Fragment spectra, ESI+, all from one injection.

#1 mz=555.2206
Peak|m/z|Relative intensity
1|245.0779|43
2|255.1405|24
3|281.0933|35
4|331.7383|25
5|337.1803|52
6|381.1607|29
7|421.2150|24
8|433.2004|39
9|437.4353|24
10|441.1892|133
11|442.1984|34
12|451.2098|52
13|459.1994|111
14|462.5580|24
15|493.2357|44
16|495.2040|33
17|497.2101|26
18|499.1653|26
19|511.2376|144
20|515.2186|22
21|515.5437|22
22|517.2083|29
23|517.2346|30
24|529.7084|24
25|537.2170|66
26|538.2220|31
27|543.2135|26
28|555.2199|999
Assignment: Ion formula probably C28H36NaO10+. A better scan would help confirm this. Retention 209 s.

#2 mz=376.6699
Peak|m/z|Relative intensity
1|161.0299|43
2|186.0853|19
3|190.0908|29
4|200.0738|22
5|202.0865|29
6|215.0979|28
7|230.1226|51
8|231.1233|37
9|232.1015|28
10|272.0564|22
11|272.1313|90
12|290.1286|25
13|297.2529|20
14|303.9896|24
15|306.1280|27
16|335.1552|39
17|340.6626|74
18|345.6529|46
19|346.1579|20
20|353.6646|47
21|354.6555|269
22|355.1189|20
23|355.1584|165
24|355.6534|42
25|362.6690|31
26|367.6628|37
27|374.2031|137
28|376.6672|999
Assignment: Likely inorganic or metal-containing ion. A better scan would help confirm this. (p = 0.52). Retention 213 s.

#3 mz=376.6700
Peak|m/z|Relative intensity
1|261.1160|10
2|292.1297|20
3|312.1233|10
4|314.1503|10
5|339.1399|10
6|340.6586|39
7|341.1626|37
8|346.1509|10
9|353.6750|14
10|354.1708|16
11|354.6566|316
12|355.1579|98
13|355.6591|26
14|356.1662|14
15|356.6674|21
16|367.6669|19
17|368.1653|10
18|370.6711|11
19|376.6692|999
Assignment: Likely inorganic or metal-containing ion. A better scan would help confirm this. (p = 0.73). Retention 216 s.

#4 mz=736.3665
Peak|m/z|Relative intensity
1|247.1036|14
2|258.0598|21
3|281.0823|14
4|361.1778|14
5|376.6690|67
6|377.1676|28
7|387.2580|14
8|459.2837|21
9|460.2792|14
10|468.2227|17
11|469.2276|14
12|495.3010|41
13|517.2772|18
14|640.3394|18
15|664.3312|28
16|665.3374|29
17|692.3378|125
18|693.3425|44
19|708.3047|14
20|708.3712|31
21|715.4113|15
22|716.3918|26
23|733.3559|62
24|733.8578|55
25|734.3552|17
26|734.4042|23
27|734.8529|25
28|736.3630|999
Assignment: Ion C35H51N7NaO9+, likely [M+Na]+ of C35H51N7O9; structure open. Class: Carboxylic acids and derivatives. A better scan would help confirm this. (p = 0.88). Retention 217 s.
Peak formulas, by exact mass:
708.3712 C34H51N7NaO8+ loss of CO
736.3630 C35H51N7NaO9+ (precursor)

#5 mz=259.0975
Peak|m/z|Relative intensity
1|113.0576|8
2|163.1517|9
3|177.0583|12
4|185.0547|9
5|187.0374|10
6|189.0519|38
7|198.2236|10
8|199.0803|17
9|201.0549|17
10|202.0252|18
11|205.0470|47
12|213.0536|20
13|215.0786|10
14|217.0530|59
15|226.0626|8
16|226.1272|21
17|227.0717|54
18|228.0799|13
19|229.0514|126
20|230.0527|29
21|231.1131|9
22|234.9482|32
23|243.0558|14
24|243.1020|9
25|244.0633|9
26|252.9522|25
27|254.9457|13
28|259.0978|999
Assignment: Ion C15H15O4+, likely [M+H]+ of C15H14O4; structure open. Retention 218 s.

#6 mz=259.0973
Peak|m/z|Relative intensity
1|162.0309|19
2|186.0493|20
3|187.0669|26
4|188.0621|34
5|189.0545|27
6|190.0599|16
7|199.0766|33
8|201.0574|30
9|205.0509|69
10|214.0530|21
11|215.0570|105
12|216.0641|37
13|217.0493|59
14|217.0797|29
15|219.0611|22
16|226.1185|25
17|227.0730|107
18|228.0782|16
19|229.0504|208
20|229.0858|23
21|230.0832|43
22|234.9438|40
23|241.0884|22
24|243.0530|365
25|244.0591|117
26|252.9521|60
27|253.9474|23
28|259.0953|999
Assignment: Ion formula probably C15H15O4+. Retention 219 s.

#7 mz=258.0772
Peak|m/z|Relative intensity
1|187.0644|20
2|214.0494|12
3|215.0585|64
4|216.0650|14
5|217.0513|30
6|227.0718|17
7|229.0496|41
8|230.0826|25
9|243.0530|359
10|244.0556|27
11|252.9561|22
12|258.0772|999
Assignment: Ion C14H12NO4+, likely [M+H]+ of C14H11NO4; structure open. (p = 0.90). Retention 221 s.
Peak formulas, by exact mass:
216.0650 C12H10NO3+ loss of C2H2O
217.0513 C12H9O4+ loss of C2H3N
229.0496 C13H9O4+ loss of CH3N
230.0826 C13H12NO3+ loss of CO
258.0772 C14H12NO4+ (precursor)

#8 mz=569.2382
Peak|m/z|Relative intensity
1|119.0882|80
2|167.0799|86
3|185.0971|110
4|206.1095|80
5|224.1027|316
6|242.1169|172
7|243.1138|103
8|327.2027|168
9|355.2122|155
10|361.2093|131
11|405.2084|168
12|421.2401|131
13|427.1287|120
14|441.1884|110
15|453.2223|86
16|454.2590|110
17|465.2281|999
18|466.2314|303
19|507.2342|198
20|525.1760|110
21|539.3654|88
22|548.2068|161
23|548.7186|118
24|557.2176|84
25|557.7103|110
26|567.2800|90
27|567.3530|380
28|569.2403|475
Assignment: Ion formula probably C29H38NaO10+. This ion alone may not settle the call. (p = 0.58). Retention 222 s.
Peak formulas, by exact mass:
185.0971 C13H13O+
327.2027 C14H31O8+
355.2122 C19H31O6+
421.2401 C27H33O4+
453.2223 C25H34NaO6+
507.2342 C28H36NaO7+ loss of CH2O3
525.1760 C26H30NaO10+ loss of C3H8
569.2403 C29H38NaO10+ (precursor)

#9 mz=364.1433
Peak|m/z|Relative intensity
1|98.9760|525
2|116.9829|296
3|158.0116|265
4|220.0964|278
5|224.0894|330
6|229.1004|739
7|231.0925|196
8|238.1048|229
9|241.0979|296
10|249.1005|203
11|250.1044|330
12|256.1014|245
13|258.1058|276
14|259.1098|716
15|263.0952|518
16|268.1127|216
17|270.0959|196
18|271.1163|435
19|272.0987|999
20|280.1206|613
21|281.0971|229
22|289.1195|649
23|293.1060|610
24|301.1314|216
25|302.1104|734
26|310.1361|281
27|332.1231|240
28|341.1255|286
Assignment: Not annotated. Retention 224 s.

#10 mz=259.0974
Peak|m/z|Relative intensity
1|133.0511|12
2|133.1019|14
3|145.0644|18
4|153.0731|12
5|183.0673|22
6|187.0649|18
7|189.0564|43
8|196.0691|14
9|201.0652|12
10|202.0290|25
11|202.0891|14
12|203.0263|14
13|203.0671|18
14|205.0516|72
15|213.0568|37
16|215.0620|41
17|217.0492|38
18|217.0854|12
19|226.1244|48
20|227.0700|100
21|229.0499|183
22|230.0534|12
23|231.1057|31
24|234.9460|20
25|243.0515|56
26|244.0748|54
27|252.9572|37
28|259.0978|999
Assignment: The ion is C15H15O4+. Retention 226 s.

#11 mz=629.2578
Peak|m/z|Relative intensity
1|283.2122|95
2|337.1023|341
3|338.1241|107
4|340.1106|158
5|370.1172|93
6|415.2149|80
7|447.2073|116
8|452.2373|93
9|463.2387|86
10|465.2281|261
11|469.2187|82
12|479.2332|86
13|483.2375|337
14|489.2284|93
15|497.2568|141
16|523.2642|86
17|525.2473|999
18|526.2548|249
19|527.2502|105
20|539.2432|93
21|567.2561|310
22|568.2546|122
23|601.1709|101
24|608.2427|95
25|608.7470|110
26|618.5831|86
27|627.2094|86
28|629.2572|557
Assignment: Ion formula probably C31H42NaO12+. (p = 0.60). Retention 226 s.
Peak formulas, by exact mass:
497.2568 C29H37O7+
523.2642 C29H40NaO7+
567.2561 C30H40NaO9+ loss of CH2O3
629.2572 C31H42NaO12+ (precursor)

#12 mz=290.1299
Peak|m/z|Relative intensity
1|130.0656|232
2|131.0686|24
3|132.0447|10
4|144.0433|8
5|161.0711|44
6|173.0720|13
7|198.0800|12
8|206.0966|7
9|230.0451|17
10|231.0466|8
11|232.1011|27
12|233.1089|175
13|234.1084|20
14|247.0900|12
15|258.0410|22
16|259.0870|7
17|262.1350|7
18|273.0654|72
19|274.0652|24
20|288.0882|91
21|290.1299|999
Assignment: Ion C18H16N3O+, likely [M+H]+ of C18H15N3O; structure open. A better scan would help confirm this. (p = 0.85). Retention 227 s.
Peak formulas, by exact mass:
130.0656 C9H8N+
132.0447 C8H6NO+
161.0711 C9H9N2O+
173.0720 C10H9N2O+
233.1089 C16H13N2+ loss of C2H3NO
290.1299 C18H16N3O+ (precursor)

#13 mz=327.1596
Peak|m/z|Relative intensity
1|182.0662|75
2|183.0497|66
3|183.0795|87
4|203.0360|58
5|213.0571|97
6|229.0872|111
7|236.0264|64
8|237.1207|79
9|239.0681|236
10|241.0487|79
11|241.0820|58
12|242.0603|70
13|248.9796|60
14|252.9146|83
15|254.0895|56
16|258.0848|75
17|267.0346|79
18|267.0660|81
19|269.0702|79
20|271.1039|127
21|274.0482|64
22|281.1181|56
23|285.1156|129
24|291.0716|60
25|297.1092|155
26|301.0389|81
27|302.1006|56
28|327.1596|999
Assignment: Ion formula probably C20H23O4+. Retention 228 s.

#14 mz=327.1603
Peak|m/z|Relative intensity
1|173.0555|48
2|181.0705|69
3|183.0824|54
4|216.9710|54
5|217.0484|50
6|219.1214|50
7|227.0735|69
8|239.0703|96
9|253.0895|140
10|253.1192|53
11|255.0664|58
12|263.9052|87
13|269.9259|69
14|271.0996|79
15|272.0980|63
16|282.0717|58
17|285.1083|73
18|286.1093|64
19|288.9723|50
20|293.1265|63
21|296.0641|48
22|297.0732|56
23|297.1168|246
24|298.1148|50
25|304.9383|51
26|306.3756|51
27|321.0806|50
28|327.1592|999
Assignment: Ion formula probably C20H23O4+. A better scan would help confirm this. Retention 229 s.

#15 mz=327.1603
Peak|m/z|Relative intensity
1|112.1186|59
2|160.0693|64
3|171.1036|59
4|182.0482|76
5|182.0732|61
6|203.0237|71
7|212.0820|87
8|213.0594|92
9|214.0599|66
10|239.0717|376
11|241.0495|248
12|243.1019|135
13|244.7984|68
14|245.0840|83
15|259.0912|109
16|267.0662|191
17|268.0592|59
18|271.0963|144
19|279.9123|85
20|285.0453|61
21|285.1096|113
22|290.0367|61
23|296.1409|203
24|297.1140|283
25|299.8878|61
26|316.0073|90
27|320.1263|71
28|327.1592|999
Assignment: Ion formula probably C20H23O4+. Retention 230 s.

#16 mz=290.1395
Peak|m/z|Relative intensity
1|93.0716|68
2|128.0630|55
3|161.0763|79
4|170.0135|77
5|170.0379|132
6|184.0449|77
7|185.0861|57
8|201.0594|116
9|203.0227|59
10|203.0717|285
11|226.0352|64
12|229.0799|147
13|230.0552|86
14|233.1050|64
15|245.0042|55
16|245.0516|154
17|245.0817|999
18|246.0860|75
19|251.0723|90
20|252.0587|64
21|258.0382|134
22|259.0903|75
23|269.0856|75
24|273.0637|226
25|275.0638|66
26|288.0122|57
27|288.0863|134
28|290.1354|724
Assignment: Ion formula probably C16H20NO4+. A better scan would help confirm this. (p = 0.80). Retention 231 s.
Peak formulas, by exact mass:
203.0717 C12H11O3+ loss of C4H9NO
245.0817 C14H13O4+ loss of C2H7N
290.1354 C16H20NO4+ (precursor)

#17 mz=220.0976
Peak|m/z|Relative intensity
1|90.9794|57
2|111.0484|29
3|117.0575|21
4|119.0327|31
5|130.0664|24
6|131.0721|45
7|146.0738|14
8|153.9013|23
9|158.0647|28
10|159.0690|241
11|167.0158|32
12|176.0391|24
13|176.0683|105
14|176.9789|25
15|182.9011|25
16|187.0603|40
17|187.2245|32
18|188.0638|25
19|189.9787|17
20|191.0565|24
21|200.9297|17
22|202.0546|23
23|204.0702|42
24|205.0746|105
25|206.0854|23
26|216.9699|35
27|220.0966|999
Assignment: The ion is C12H14NO3+. Retention 231 s.

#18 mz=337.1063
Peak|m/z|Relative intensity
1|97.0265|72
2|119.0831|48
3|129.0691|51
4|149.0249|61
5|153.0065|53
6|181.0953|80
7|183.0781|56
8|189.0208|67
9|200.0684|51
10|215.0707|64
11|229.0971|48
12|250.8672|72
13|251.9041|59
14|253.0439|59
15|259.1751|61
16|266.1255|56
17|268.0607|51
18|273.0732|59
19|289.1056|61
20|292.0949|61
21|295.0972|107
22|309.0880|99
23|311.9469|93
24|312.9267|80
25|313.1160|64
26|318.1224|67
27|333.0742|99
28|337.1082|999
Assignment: Ion formula probably C20H17O5+. A better scan would help confirm this. Retention 231 s.

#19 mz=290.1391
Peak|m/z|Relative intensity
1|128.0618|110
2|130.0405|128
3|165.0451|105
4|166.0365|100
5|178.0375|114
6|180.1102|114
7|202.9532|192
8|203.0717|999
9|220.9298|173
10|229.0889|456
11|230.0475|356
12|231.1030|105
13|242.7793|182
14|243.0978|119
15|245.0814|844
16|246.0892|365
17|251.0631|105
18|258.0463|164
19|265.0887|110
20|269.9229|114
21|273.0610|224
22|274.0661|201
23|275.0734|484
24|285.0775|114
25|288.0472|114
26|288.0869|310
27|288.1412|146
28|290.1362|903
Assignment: Ion formula probably C16H20NO4+. Much of the strong signal is not assigned to this ion. Retention 232 s.

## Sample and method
Species: Citrus sinensis
Mass spectrometer: maXis 4G
Preparation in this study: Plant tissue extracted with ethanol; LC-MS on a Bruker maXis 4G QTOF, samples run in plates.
Hlb disease rating: 1
Genotype: rootstock: Swingle
Strain: Hamlin
Material: Roots
Title: UCR citrus Valencia Citron 2D leaf mapping
Repository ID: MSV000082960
